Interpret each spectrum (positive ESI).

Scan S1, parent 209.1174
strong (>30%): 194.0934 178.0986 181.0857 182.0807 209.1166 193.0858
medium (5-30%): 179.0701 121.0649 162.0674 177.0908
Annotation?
Low-mass fragments fit 121.0649 C8H9O+. No confident formula. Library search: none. Eluted at 4.5 min.

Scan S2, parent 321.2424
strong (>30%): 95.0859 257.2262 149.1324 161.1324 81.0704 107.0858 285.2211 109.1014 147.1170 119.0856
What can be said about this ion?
Low-mass fragments fit 161.1324 C12H17+, 149.1324 C11H17+, 147.1170 C11H15+, 119.0856 C9H11+, 109.1014 C8H13+, 107.0858 C8H11+, 95.0859 C7H11+, 81.0704 C6H9+. No confident formula. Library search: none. Eluted at 4.6 min.

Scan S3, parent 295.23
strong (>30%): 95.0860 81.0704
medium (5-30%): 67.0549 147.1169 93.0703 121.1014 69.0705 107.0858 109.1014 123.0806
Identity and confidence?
Low-mass fragments fit 95.0860 C7H11+, 93.0703 C7H9+, 81.0704 C6H9+, 69.0705 C5H9+, 67.0549 C5H7+. No confident formula. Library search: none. Eluted at 4.5 min.

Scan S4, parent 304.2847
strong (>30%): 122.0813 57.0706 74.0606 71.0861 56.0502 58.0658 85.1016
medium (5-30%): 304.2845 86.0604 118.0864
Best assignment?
Low-mass fragments fit 122.0813 C4H12NO3+, 118.0864 C5H12NO2+, 86.0604 C4H8NO+, 85.1016 C6H13+, 74.0606 C3H8NO+, 71.0861 C5H11+. No confident formula. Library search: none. Eluted at 4.5 min.

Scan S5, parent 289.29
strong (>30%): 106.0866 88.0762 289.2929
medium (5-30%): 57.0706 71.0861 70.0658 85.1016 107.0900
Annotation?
Low-mass fragments fit 88.0762 C4H10NO+, 85.1016 C6H13+, 71.0861 C5H11+, 70.0658 C4H8N+. No confident formula. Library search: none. Eluted at 4.5 min.

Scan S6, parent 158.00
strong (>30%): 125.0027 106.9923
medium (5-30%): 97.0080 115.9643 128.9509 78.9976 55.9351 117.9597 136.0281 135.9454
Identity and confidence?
Likely inorganic or metal-containing ion. This scan alone may not settle the call. Confidence 0.78. Eluted at 4.5 min.

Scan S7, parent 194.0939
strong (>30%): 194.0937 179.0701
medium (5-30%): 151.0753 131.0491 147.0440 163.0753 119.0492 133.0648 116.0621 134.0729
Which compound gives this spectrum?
Likely calcium adduct ion: CaC5H18N2O3+. Confidence 0.54. Eluted at 4.5 min.

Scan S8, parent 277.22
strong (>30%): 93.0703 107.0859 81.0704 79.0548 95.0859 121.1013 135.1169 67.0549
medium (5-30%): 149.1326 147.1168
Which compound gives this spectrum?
Low-mass fragments fit 67.0549 C5H7+. No confident formula. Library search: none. Eluted at 4.5 min.

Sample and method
Source: Euphorbiaceae
Acquired on: Q-Exactive Plus
Preparation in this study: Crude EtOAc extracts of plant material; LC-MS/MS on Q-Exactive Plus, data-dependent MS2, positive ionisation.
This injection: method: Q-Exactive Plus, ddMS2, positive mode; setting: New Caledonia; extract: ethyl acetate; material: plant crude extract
Title: New Caledonian Euphorbiaceae part2
